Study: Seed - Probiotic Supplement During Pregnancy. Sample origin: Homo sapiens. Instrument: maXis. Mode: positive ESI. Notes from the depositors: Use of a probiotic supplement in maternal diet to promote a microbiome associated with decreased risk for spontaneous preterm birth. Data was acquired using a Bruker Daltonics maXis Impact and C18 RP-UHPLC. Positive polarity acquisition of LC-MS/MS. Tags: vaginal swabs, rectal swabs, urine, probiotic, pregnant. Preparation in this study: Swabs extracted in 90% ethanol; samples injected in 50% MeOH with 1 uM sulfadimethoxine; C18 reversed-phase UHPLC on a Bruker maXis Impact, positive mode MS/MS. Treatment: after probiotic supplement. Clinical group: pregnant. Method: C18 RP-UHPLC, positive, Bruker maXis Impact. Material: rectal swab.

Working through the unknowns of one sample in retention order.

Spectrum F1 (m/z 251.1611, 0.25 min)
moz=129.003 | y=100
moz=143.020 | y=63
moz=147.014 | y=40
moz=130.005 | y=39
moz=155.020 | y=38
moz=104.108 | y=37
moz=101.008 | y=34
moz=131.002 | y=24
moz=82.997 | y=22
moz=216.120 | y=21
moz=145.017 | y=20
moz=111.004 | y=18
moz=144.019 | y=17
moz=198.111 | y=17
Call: Composition C10H23N2O5+; not identified further. This scan alone may not settle the call. Some main peaks are unassigned, so the spectrum may be mixed.

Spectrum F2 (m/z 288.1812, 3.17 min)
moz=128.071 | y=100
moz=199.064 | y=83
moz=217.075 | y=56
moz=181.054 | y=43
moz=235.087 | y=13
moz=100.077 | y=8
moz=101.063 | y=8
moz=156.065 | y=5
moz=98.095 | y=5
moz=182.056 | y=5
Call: Composition C14H26NO5+; not identified further. This scan alone may not settle the call. Some main peaks are unassigned, so the spectrum may be mixed.

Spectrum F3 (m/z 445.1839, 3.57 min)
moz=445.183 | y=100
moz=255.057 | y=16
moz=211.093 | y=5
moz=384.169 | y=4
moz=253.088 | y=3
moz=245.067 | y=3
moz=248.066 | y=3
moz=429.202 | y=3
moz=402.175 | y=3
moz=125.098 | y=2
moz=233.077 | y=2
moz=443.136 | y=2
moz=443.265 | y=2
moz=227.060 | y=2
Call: Neutral losses: HNCO to 402.175. Small ions: 125.098 C8H13O+.

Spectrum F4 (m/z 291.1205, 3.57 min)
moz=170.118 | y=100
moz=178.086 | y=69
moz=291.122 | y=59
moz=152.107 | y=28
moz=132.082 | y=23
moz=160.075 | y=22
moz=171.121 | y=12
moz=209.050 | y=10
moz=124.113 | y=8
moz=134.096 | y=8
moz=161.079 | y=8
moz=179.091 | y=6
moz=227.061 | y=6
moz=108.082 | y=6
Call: Small ions: 124.113 C8H14N+, 108.082 C7H10N+. Formula candidates: C12H23N2O2S2+ 0.16.

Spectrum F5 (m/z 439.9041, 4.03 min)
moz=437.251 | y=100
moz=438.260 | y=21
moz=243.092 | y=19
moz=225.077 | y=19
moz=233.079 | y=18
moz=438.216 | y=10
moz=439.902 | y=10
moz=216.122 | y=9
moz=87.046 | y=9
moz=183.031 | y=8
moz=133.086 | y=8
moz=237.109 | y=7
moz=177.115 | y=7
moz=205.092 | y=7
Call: Small ions: 87.046 C4H7O2+.

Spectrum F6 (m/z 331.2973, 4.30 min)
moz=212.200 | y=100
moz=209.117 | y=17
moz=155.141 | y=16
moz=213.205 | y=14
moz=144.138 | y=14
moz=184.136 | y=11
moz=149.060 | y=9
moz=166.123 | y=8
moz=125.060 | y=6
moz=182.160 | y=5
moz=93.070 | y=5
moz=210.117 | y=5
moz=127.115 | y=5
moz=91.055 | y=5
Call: Best ion formula, uncertain: C18H39N2O3+. This scan alone may not settle the call.
Structure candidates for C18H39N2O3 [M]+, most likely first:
0.36 CCCCCCCCCC(=O)NCCC[N+](C)(C)CC(O)CO
0.64 other
Peaks:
212.200 = C13H26NO+ (C5H13NO2 lost)
166.123 = C10H16NO+ (C8H23NO2 lost)
144.138 = C8H18NO+ (C10H21NO2 lost)
125.060 = C7H9O2+
93.070 = C7H9+
91.055 = C7H7+

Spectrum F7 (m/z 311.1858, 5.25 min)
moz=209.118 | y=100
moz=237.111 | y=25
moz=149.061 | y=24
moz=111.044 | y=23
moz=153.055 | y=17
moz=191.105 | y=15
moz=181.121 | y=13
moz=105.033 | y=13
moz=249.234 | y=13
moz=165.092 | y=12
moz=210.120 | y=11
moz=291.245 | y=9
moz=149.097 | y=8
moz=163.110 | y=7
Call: Ion C17H27O5+, likely [M+H]+ of C17H26O5; structure open.
Peaks:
237.111 = C13H17O4+ (C4H10O lost)
209.118 = C12H17O3+ (C5H10O2 lost)
191.105 = C12H15O2+ (C5H12O3 lost)
181.121 = C11H17O2+ (C6H10O3 lost)
165.092 = C10H13O2+ (C7H14O3 lost)
163.110 = C11H15O+ (C6H12O4 lost)
153.055 = C8H9O3+ (C9H18O2 lost)
149.097 = C10H13O+ (C7H14O4 lost)
149.061 = C9H9O2+ (C8H18O3 lost)
111.044 = C6H7O2+
105.033 = C7H5O+

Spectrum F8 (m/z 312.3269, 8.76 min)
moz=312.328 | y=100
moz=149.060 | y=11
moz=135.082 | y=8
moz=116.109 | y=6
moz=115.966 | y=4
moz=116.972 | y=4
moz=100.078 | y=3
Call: Best ion formula, uncertain: C20H42NO+. This scan alone may not settle the call.

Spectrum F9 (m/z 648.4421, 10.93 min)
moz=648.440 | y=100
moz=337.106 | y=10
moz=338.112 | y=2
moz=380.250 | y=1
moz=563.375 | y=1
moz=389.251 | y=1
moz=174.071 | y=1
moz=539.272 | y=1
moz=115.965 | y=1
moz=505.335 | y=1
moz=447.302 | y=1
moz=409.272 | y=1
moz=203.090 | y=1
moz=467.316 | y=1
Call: Unknown.
